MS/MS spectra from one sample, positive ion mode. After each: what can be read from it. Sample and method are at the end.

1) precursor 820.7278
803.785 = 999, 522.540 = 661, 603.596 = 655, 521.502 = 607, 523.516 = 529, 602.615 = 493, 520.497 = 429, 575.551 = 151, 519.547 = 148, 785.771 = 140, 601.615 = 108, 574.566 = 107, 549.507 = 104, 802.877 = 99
Best ion formula, uncertain: C51H96NO6+. What was isolated is the M+2 isotope of that ion. Observed at 1603 s.

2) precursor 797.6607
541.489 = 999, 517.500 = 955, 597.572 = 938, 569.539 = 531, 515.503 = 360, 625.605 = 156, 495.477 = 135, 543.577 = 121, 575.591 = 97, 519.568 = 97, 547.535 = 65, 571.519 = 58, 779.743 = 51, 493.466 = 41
Composition C49H90NaO6+; not identified further. A better scan would help confirm this. Observed at 1604 s.

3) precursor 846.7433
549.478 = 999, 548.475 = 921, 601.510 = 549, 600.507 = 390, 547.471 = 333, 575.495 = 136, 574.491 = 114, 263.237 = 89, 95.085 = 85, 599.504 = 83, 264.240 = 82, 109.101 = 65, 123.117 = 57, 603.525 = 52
Composition C53H98NO6+; not identified further. What was isolated is the M+2 isotope of that ion. Observed at 1608 s.

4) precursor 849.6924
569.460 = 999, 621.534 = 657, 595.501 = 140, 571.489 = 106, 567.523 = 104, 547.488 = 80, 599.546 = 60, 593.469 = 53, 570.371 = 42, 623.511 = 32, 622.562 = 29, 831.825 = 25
Composition C53H94NaO6+; not identified further. This ion alone may not settle the call. Observed at 1610 s.

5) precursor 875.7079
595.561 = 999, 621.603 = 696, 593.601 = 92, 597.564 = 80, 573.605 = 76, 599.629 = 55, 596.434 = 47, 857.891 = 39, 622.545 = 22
Composition C55H96NaO6+; not identified further. A better scan would help confirm this. Observed at 1610 s.

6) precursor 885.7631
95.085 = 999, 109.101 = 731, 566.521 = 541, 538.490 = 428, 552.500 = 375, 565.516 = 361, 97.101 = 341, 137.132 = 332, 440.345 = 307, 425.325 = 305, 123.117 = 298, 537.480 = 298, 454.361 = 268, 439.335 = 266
Best ion formula, uncertain: C55H101N2O6+. This ion alone may not settle the call. Observed at 1611 s.

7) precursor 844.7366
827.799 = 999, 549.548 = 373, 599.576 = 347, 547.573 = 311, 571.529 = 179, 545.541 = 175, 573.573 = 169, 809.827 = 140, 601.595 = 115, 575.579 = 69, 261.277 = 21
Best ion formula, uncertain: C53H98NO6+. Observed at 1614 s.

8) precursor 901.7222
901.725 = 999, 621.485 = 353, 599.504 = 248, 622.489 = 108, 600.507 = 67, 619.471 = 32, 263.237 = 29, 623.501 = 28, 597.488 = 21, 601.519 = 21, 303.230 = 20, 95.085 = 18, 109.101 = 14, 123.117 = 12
Best ion formula, uncertain: C57H98NaO6+. Observed at 1615 s.

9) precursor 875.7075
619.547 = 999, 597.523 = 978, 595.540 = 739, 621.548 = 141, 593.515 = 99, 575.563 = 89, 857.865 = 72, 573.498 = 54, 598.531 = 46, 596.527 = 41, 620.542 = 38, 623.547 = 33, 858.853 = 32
Composition C55H96NaO6+; not identified further. A better scan would help confirm this. (p = 0.96). Observed at 1620 s.

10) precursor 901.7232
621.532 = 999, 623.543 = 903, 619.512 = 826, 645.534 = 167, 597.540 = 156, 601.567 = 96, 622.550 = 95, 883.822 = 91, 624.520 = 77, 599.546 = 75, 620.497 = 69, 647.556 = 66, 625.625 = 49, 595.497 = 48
Composition C57H98NaO6+; not identified further. A better scan would help confirm this. Observed at 1624 s.

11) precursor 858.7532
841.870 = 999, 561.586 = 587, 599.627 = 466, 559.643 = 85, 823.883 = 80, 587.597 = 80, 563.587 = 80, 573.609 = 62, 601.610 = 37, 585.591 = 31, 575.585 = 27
Composition C54H100NO6+; not identified further. A better scan would help confirm this. Observed at 1624 s.

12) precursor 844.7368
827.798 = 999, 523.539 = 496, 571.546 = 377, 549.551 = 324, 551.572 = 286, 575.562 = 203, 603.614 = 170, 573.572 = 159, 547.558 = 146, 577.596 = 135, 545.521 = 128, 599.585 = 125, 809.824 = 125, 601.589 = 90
Best ion formula, uncertain: C53H98NO6+. Observed at 1625 s.

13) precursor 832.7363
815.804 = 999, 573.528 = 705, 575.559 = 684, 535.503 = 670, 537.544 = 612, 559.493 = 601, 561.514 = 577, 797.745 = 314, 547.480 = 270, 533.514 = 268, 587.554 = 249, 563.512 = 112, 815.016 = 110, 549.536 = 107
Best ion formula, uncertain: C52H98NO6+. Observed at 1627 s.

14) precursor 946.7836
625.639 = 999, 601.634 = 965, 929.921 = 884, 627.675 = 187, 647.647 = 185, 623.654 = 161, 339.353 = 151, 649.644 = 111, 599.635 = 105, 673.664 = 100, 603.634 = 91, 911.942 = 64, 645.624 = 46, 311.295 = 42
Fragments: 673.664 C49H85+, 647.647 C47H83+. Best ion formula, uncertain: C61H104NO6+. Observed at 1630 s.

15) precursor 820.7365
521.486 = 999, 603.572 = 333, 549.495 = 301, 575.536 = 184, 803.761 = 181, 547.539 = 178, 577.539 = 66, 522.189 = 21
Composition C51H98NO6+; not identified further. A better scan would help confirm this. Much of the strong signal is not assigned to this ion. Observed at 1631 s.

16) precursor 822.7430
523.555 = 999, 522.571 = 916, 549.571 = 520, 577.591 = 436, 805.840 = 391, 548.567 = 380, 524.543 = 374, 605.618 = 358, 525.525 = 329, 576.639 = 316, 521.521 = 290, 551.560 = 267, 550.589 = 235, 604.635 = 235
Best ion formula, uncertain: C51H98NO6+. What was isolated is the M+2 isotope of that ion. Observed at 1634 s.

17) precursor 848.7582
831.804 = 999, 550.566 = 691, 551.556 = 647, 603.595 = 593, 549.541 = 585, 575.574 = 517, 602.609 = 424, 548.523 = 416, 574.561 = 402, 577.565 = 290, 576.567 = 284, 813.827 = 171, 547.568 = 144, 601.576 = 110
Best ion formula, uncertain: C53H100NO6+. What was isolated is the M+2 isotope of that ion. Observed at 1636 s.

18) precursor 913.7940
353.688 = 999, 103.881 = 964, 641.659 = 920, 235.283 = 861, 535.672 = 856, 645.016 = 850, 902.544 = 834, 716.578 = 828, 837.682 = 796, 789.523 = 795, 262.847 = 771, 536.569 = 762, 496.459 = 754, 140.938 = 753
Best ion formula, uncertain: C57H105N2O6+. This ion alone may not settle the call. Observed at 1640 s.

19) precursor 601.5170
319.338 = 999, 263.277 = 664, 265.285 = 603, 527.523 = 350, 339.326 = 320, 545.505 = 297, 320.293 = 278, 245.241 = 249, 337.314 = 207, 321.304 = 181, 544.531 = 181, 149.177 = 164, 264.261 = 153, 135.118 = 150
Best ion formula, uncertain: C39H69O4+. A better scan would help confirm this. Observed at 1640 s.

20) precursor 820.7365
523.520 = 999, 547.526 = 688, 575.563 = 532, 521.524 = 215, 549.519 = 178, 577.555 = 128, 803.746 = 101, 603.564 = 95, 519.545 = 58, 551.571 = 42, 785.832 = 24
Composition C51H98NO6+; not identified further. A better scan would help confirm this. Observed at 1642 s.

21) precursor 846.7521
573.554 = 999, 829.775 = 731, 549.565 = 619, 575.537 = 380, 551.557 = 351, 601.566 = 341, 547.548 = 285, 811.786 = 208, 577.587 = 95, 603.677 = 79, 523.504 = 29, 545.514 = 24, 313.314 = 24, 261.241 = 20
Fragments: 603.677 C43H87+, 575.537 C38H71O3+. Best ion formula, uncertain: C53H100NO6+. Observed at 1644 s.

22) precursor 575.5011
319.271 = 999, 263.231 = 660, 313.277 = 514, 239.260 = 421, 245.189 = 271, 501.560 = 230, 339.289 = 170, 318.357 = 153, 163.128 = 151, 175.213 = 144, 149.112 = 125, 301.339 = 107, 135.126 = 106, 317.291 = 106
Best ion formula, uncertain: C37H67O4+. Observed at 1646 s.

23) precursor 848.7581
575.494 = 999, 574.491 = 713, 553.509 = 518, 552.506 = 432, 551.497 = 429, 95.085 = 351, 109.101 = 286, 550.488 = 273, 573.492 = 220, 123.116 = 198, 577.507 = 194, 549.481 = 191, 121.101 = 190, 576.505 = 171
Composition C53H100NO6+; not identified further. What was isolated is the M+2 isotope of that ion. Observed at 1646 s.

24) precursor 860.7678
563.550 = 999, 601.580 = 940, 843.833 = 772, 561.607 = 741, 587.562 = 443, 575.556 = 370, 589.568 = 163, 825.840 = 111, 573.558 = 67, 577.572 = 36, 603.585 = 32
Best ion formula, uncertain: C54H102NO6+. Observed at 1650 s.

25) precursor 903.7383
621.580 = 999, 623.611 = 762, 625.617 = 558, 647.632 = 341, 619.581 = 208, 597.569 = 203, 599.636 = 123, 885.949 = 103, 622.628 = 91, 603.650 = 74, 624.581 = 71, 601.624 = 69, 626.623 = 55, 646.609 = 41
Best ion formula, uncertain: C57H100NaO6+. Observed at 1650 s.

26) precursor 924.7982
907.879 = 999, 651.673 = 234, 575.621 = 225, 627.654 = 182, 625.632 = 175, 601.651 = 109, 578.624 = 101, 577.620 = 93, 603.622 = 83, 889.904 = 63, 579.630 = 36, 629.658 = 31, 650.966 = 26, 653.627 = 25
Best ion formula, uncertain: C59H106NO6+. A better scan would help confirm this. Observed at 1652 s.

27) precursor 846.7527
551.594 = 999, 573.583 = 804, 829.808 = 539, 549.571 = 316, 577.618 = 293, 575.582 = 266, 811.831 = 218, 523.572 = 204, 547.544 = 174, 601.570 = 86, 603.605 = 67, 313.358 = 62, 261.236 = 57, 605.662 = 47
Composition C53H100NO6+; not identified further. A better scan would help confirm this. Observed at 1653 s.

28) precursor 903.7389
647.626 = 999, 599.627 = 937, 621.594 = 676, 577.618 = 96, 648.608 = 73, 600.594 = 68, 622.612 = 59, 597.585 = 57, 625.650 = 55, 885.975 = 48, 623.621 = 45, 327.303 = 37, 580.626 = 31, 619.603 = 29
Composition C57H100NaO6+; not identified further. A better scan would help confirm this. Observed at 1660 s.

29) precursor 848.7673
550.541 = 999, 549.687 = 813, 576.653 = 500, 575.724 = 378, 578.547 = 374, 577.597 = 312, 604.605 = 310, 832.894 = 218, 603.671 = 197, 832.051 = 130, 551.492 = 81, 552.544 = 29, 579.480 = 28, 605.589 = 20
Best ion formula, uncertain: C53H102NO6+. Observed at 1660 s.

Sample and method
Instrument: LTQ Velos ETD
Study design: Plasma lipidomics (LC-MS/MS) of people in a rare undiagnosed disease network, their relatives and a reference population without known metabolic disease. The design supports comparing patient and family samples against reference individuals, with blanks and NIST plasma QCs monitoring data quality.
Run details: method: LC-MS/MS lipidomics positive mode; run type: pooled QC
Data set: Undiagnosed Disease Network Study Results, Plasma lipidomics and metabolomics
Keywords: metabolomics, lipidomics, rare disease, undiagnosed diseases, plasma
